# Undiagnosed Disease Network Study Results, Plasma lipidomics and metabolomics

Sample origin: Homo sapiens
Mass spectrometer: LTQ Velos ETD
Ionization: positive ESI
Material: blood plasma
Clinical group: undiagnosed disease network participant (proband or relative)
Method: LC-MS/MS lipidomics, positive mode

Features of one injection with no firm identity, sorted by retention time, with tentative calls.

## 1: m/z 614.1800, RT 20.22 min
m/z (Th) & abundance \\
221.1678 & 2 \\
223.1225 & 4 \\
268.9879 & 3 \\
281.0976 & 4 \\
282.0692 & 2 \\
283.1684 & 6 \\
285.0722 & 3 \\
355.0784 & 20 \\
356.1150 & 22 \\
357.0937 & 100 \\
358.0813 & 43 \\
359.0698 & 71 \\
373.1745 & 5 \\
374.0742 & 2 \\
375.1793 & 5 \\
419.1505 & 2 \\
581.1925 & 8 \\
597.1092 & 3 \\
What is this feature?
Ranked ion formulas (unconfirmed): C25H32N3O15+ (90% of fragment height).

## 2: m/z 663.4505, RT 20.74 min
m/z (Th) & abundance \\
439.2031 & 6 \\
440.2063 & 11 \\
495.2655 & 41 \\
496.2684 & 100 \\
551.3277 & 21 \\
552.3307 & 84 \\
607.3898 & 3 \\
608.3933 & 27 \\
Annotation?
Likely Tris(2,4-di-tert-butylphenyl)phosphate, CC(C)(C)c1ccc(OP(=O)(Oc2ccc(C(C)(C)C)cc2C(C)(C)C)Oc2ccc(C(C)(C)C)cc2C(C)(C)C)c(C(C)(C)C)c1 (C42H63O4P, [M+H]+). Much of the strong signal is not assigned to this ion.

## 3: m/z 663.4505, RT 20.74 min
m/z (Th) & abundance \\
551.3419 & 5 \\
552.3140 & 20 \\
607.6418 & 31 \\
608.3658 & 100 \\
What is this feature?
Ion formula C42H64O4P+; adduct and structure open. A better scan would help confirm this. Much of the strong signal is not assigned to this ion.
